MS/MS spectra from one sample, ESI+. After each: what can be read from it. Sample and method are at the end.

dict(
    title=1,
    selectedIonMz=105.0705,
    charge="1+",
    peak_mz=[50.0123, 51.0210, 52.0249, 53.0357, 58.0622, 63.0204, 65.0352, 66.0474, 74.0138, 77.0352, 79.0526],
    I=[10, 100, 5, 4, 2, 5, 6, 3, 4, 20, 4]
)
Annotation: Tentative composition C8H9+. Possibly formed in the source. Some main peaks are unassigned, so the spectrum may be mixed. Eluted at 99 s.

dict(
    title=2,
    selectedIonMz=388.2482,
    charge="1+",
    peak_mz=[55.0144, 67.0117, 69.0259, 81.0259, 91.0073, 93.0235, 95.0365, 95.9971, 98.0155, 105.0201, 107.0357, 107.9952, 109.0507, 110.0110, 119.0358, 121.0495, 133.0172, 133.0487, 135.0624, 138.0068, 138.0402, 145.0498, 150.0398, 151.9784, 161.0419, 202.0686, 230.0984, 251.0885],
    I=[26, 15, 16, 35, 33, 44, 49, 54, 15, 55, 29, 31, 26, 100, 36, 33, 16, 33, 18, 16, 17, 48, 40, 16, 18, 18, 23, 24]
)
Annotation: Not annotated. Eluted at 136 s.

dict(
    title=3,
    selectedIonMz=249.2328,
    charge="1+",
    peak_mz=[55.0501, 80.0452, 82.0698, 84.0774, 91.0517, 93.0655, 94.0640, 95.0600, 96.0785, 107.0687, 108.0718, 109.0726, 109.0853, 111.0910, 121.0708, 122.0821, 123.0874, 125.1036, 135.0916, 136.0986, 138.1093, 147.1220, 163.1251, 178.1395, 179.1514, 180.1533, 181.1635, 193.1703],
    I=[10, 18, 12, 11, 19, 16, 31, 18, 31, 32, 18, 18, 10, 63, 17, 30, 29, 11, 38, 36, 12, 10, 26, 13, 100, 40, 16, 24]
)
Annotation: Losses from the precursor: C4H8 to 193.1703. Eluted at 149 s.

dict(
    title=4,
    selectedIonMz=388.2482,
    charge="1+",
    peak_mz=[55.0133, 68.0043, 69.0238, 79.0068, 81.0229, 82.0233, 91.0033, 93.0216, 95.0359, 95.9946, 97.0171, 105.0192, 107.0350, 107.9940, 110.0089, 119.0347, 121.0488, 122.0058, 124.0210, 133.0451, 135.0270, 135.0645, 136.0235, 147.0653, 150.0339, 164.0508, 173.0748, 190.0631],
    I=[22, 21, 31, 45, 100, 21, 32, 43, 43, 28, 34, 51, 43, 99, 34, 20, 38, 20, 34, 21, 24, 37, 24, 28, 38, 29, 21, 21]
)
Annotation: Unassigned. Eluted at 136 s.

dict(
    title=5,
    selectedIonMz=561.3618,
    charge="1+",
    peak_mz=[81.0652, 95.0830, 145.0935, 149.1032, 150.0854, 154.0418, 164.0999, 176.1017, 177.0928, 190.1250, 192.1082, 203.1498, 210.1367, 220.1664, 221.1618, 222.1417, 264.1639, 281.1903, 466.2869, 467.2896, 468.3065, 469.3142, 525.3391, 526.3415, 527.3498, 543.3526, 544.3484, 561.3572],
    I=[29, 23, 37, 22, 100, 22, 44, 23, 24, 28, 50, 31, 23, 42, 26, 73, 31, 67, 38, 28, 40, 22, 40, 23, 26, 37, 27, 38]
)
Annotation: Losses from the precursor: H2O to 543.3526, 2 H2O to 525.3391. Eluted at 110 s.

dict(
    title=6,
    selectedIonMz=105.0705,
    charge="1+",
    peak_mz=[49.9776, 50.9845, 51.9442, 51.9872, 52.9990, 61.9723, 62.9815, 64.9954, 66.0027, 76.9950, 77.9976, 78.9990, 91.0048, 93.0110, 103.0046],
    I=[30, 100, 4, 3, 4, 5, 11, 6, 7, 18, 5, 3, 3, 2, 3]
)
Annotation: Ion formula C8H9+; adduct and structure open. This scan alone may not settle the call. Some main peaks are unassigned, so the spectrum may be mixed. Eluted at 109 s.

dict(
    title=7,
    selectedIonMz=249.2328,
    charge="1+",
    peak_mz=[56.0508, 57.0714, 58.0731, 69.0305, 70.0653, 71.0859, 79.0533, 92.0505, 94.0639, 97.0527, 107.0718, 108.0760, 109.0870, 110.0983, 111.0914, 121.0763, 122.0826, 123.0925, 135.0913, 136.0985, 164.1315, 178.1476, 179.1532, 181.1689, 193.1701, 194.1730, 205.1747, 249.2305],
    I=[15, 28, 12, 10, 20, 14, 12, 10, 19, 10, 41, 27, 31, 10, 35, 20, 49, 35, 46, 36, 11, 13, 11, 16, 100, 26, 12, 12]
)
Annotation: Losses from the precursor: C4H8 to 193.1701. Fragments with one fitting formula: 123.0925 C7H11N2+, 71.0859 C5H11+, 70.0653 C4H8N+, 56.0508 C3H6N+. Candidate ion formulas, none certain: C16H29N2+ 0.47. Eluted at 148 s.

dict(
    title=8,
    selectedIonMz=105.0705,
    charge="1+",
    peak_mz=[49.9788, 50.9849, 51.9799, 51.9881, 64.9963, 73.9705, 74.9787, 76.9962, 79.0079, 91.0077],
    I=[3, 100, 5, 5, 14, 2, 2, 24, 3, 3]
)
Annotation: Ion formula C8H9+; adduct and structure open. This scan alone may not settle the call. Some main peaks are unassigned, so the spectrum may be mixed. Eluted at 97 s.

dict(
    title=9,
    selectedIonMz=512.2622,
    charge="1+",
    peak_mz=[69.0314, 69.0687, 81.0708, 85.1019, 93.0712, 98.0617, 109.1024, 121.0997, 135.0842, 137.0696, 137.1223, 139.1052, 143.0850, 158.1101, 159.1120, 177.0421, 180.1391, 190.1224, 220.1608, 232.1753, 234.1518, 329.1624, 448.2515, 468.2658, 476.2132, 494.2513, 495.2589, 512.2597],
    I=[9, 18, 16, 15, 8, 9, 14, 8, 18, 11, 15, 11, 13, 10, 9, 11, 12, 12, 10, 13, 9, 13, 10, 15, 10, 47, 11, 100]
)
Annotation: Losses from the precursor: H2O to 494.2513. Fragments with one fitting formula: 109.1024 C8H13+, 93.0712 C7H9+, 85.1019 C6H13+, 81.0708 C6H9+, 69.0687 C5H9+. Eluted at 151 s.

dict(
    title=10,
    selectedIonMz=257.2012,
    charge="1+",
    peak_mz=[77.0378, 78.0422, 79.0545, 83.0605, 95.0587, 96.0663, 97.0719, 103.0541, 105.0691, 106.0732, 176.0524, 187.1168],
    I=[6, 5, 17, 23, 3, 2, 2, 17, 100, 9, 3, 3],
    assignment=["C6H5+", "", "C6H7+", "C4H7N2+", "", "", "", "C8H7+", "C8H9+", "", "", ""]
)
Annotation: Tentative composition C17H25N2+. (p = 0.61). Eluted at 124 s.

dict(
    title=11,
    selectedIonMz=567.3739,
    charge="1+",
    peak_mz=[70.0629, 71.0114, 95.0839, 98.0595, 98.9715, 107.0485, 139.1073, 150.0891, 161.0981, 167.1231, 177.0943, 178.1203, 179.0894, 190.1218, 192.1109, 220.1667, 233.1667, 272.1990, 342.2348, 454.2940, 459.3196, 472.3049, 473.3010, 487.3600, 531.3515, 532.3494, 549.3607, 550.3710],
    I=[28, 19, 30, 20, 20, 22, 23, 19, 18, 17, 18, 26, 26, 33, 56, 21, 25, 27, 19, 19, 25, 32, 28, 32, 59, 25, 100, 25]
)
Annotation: Losses from the precursor: 2 H2O to 531.3515. Fragments with one fitting formula: 71.0114 C3H3O2+. Eluted at 106 s.

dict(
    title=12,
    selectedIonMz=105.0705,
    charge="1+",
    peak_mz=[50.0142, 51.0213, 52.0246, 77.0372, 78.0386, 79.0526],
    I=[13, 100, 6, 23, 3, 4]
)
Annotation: Ion formula C8H9+; adduct and structure open. This scan alone may not settle the call. Some main peaks are unassigned, so the spectrum may be mixed. Eluted at 108 s.

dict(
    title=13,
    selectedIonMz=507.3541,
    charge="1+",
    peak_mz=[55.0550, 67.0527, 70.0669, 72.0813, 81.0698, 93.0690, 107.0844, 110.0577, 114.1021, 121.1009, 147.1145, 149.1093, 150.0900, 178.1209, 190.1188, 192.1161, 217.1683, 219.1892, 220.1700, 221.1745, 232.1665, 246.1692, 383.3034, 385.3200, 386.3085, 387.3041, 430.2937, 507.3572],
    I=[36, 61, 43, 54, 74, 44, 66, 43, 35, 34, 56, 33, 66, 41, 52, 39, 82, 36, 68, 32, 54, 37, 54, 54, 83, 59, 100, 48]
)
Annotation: Fragments with one fitting formula: 81.0698 C6H9+, 72.0813 C4H10N+, 55.0550 C4H7+. Eluted at 116 s.

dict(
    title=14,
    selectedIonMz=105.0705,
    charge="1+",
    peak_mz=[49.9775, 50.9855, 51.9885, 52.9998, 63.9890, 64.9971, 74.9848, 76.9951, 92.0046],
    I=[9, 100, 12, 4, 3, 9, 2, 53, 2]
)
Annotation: Ion formula C8H9+; adduct and structure open. This scan alone may not settle the call. Some main peaks are unassigned, so the spectrum may be mixed. Eluted at 102 s.

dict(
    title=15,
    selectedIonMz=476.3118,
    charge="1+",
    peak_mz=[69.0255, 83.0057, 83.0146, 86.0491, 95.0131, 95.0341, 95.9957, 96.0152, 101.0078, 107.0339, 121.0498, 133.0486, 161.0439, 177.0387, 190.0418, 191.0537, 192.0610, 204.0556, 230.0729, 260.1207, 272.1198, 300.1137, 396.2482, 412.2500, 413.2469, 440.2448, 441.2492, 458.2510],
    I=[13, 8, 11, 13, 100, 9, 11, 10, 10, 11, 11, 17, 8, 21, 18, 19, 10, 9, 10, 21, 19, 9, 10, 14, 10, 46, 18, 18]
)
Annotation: Fragments with one fitting formula: 95.0341 C3H3N4+, 95.0131 C5H3O2+. Eluted at 100 s.

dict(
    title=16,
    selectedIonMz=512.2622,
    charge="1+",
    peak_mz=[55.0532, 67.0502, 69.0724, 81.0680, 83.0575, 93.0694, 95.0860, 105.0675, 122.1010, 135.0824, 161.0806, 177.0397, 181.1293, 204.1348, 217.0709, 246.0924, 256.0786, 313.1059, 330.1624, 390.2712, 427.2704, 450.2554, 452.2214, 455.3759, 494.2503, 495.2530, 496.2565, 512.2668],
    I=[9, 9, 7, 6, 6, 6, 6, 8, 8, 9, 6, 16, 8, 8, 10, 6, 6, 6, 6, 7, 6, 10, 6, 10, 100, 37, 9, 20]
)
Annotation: Losses from the precursor: H2O to 494.2503. Fragments with one fitting formula: 95.0860 C7H11+, 55.0532 C4H7+. Eluted at 155 s.

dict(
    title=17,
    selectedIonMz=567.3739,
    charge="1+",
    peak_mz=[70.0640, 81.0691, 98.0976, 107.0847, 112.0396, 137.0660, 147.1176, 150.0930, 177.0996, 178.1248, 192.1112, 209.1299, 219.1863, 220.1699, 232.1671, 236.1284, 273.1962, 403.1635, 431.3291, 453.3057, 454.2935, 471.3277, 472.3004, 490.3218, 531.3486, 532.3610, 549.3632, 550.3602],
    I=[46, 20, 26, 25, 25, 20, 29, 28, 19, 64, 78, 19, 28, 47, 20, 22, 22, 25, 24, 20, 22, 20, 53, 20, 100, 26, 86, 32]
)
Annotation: Losses from the precursor: H2O to 549.3632. Fragments with one fitting formula: 147.1176 C11H15+, 112.0396 C5H6NO2+, 98.0976 C6H12N+, 70.0640 C4H8N+. Eluted at 106 s.

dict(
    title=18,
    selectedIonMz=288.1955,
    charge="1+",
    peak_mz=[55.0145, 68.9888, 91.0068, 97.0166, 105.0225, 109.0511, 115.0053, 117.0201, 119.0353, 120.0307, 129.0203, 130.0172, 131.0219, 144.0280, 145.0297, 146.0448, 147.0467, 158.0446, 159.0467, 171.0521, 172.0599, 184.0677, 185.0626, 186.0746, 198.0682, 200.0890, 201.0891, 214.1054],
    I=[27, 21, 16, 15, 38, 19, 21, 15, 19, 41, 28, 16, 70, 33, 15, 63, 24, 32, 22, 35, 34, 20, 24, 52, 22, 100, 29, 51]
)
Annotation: Tentative composition C18H26NO2+. This scan alone may not settle the call. Some main peaks are unassigned, so the spectrum may be mixed. Eluted at 105 s.

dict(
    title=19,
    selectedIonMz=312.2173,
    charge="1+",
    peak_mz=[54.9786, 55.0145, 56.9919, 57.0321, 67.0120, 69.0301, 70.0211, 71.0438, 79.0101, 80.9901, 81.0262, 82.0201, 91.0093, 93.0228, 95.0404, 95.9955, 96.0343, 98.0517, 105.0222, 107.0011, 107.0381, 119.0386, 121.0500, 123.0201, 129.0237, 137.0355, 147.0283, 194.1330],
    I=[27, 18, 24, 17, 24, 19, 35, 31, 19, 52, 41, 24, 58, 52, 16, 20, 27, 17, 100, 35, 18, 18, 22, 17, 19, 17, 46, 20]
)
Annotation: Fragments with one fitting formula: 57.0321 C3H5O+. Eluted at 97 s.

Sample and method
Study organism: Marine sponges, algae and tunicates
Study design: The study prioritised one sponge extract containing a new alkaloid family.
Method: UPLC-QTOF MS/MS, Agilent 6545
Extract: n-BuOH partition of EtOH extract
Material: marine sponge n-BuOH extract
Study: Marine Specimens Lab
